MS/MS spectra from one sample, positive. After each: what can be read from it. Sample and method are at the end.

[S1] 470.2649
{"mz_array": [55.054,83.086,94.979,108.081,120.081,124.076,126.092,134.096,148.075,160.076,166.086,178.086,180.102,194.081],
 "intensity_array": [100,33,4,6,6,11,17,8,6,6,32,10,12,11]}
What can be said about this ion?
Formula candidates: C26H36N3O5+, score 0.10. It comes off at 8.0 min. Energy setting: 40.

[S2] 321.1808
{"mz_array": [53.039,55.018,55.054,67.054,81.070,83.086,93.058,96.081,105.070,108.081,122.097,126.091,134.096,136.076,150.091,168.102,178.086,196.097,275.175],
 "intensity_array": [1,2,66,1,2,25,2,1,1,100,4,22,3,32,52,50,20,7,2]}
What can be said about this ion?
Likely formula C17H24N2O4 ([M+H]+, ion C17H25N2O4+). It comes off at 8.1 min. Energy setting: 40.
Peaks:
  55.054: C4H7+
  83.086: C6H11+
  108.081: C7H10N+
  126.091: C7H12NO+
  136.076: C8H10NO+
  150.091: C9H12NO+
  168.102: C9H14NO2+
  178.086: C10H12NO2+
  196.097: C10H14NO3+

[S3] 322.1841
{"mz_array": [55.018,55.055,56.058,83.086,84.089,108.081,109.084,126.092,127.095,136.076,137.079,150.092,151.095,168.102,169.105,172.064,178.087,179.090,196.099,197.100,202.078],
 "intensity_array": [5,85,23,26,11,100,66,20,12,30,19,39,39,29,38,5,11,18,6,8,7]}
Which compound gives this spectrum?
Likely formula C17H24N2O4 ([M+H]+, ion C17H25N2O4+). What was isolated is the M+1 isotope of that ion. It comes off at 8.1 min. Energy setting: 40.

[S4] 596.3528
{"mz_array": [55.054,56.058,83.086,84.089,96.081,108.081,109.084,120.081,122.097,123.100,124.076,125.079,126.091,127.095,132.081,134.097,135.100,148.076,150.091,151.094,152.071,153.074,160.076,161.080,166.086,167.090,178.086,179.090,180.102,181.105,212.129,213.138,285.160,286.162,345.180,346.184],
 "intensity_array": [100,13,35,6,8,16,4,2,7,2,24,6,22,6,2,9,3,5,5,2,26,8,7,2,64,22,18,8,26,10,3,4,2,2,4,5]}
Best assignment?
No confident match or formula. It comes off at 8.1 min. Energy setting: 40.

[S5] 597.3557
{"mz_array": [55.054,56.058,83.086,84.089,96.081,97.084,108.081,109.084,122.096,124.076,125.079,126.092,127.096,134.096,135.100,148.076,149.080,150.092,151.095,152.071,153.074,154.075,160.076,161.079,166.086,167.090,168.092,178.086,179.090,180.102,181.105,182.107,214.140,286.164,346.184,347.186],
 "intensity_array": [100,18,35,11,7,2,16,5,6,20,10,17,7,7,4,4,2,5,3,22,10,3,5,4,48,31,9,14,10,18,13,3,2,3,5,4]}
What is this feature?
No annotation. It comes off at 8.2 min. Energy setting: 40.

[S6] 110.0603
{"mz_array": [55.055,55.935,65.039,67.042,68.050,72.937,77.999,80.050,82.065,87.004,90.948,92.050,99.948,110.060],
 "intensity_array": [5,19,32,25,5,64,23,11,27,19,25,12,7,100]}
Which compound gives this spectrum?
Ion formula probably C6H8NO+. It comes off at 8.2 min. Energy setting: 40.

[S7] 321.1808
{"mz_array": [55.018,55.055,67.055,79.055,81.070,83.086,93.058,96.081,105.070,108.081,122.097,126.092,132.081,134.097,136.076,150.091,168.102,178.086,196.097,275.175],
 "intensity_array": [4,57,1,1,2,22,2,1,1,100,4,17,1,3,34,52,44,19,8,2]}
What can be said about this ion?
Likely formula C17H24N2O4 ([M+H]+, ion C17H25N2O4+). It comes off at 8.3 min. Energy setting: 40.
Peaks:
  55.055: C4H7+
  83.086: C6H11+
  108.081: C7H10N+
  126.092: C7H12NO+
  136.076: C8H10NO+
  150.091: C9H12NO+
  168.102: C9H14NO2+
  178.086: C10H12NO2+
  196.097: C10H14NO3+

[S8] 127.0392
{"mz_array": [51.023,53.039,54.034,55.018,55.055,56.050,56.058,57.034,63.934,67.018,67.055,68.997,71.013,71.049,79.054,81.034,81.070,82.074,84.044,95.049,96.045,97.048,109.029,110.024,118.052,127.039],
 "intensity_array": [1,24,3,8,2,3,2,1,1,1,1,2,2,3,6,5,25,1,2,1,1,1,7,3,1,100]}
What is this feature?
The ion is C6H7O3+. Likely class: Pyrans. It comes off at 8.3 min. Energy setting: 40.
Peaks:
  51.023: C4H3+ (C2H4O3 lost)
  53.039: C4H5+ (C2H2O3 lost)
  55.018: C3H3O+ (C3H4O2 lost)
  55.055: C4H7+ (C2O3 lost)
  57.034: C3H5O+ (C3H2O2 lost)
  67.018: C4H3O+ (C2H4O2 lost)
  68.997: C3HO2+ (C3H6O lost)
  71.013: C3H3O2+ (C3H4O lost)
  71.049: C4H7O+ (C2O2 lost)
  81.034: C5H5O+ (CH2O2 lost)
  109.029: C6H5O2+ (H2O lost)
  127.039: C6H7O3+ (precursor)

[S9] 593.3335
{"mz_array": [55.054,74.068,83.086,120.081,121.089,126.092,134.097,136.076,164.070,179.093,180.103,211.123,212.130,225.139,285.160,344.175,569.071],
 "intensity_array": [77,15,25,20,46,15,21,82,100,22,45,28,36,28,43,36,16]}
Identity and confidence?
No confident match or formula. It comes off at 8.3 min. Energy setting: 40.

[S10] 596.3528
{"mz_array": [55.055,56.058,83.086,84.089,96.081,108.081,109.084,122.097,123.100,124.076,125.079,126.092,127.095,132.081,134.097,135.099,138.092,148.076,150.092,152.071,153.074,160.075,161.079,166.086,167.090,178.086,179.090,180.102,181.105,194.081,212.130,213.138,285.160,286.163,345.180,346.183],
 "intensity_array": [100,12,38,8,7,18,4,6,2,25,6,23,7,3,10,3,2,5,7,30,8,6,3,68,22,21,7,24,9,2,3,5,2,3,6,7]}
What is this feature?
No confident match or formula. It comes off at 8.4 min. Energy setting: 40.

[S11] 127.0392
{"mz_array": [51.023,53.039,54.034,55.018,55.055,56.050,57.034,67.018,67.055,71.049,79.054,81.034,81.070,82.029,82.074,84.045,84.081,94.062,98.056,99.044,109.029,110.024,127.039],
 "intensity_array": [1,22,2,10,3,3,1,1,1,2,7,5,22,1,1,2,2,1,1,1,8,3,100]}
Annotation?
The ion is C6H7O3+. Likely class: Pyrans. It comes off at 8.4 min. Energy setting: 40.
Peaks:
  51.023: C4H3+ (C2H4O3 lost)
  53.039: C4H5+ (C2H2O3 lost)
  55.018: C3H3O+ (C3H4O2 lost)
  55.055: C4H7+ (C2O3 lost)
  57.034: C3H5O+ (C3H2O2 lost)
  67.018: C4H3O+ (C2H4O2 lost)
  71.049: C4H7O+ (C2O2 lost)
  81.034: C5H5O+ (CH2O2 lost)
  99.044: C5H7O2+ (CO lost)
  109.029: C6H5O2+ (H2O lost)
  127.039: C6H7O3+ (precursor)

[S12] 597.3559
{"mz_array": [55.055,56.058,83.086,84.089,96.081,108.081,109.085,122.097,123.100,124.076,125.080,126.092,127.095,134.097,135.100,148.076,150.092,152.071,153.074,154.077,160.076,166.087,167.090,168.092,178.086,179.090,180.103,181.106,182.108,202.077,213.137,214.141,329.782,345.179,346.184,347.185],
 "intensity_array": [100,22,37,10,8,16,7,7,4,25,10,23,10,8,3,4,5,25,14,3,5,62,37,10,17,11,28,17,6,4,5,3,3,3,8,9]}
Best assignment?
No annotation. It comes off at 8.5 min. Energy setting: 40.

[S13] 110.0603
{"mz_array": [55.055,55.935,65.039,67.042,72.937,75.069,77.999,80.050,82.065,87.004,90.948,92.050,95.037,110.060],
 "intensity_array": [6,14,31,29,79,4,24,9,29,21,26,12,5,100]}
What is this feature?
Ion formula probably C6H8NO+. It comes off at 8.5 min. Energy setting: 40.

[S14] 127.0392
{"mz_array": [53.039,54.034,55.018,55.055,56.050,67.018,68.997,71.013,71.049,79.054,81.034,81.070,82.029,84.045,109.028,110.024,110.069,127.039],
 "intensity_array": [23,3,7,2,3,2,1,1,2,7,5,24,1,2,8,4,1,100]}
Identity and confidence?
The ion is C6H7O3+. Likely class: Pyrans. It comes off at 8.5 min. Energy setting: 40.
Peaks:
  53.039: C4H5+ (C2H2O3 lost)
  55.018: C3H3O+ (C3H4O2 lost)
  55.055: C4H7+ (C2O3 lost)
  67.018: C4H3O+ (C2H4O2 lost)
  68.997: C3HO2+ (C3H6O lost)
  71.013: C3H3O2+ (C3H4O lost)
  71.049: C4H7O+ (C2O2 lost)
  81.034: C5H5O+ (CH2O2 lost)
  109.028: C6H5O2+ (H2O lost)
  127.039: C6H7O3+ (precursor)

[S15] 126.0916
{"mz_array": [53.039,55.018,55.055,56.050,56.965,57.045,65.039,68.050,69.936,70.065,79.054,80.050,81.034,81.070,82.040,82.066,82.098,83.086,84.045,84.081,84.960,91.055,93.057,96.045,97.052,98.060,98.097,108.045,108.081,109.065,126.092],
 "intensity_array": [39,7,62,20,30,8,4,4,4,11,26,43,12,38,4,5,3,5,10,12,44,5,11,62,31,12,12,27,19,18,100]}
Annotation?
Likely formula C7H11NO ([M+H]+, ion C7H12NO+). It comes off at 8.6 min. Energy setting: 40.
Candidates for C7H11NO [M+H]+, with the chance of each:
  40% 4-propyl-1,2-dihydropyrrol-5-one, CCCC1=CCNC1=O
  4% 3-propyl-1,2-dihydropyrrol-5-one, CCCC1=CC(=O)NC1
  4% 4-ethyl-3,4-dihydro-1H-pyridin-2-one, CCC1C=CNC(=O)C1
  4% 3-ethyl-3,4-dihydro-1H-pyridin-2-one, CCC1CC=CNC1=O
  3% 4-ethyl-3-methyl-1,2-dihydropyrrol-5-one, CCC1=C(C)CNC1=O
  45% other
Peaks:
  53.039: C4H5+ (C3H7NO lost)
  55.018: C3H3O+ (C4H9N lost)
  55.055: C4H7+ (C3H5NO lost)
  56.050: C3H6N+ (C4H6O lost)
  65.039: C5H5+ (C2H7NO lost)
  68.050: C4H6N+ (C3H6O lost)
  70.065: C4H8N+ (C3H4O lost)
  79.054: C6H7+ (CH5NO lost)
  80.050: C5H6N+ (C2H6O lost)
  81.034: C5H5O+ (C2H7N lost)
  81.070: C6H9+ (CH3NO lost)
  82.066: C5H8N+ (C2H4O lost)
  83.086: C6H11+ (HNCO lost)
  84.045: C4H6NO+ (C3H6 lost)
  84.081: C5H10N+ (C2H2O lost)
  91.055: C7H7+ (H2O + NH3 lost)
  93.057: C6H7N+•
  96.045: C5H6NO+ (C2H6 lost)
  98.060: C5H8NO+ (C2H4 lost)
  98.097: C6H12N+ (CO lost)
  108.081: C7H10N+ (H2O lost)
  109.065: C7H9O+ (NH3 lost)
  126.092: C7H12NO+ (precursor)

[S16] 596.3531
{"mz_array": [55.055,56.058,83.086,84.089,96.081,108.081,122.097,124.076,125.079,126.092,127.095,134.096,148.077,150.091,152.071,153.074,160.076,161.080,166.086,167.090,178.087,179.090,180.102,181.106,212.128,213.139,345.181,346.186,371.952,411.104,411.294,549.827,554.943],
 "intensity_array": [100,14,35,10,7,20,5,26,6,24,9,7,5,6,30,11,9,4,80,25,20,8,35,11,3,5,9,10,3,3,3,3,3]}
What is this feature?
No annotation. It comes off at 8.6 min. Energy setting: 40.

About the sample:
Sample origin: Homo sapiens
Instrument: Thermo Fusion Tribrid Orbitrap
This injection: extract: 80% methanol with 0.1% formic acid; material: feces; treatment: defined diet; chromatography: Reversed phase; BEH C18 column (2.1 × 100 mm, 1.7 µm particle size; )
Title: Global profiling for human feces
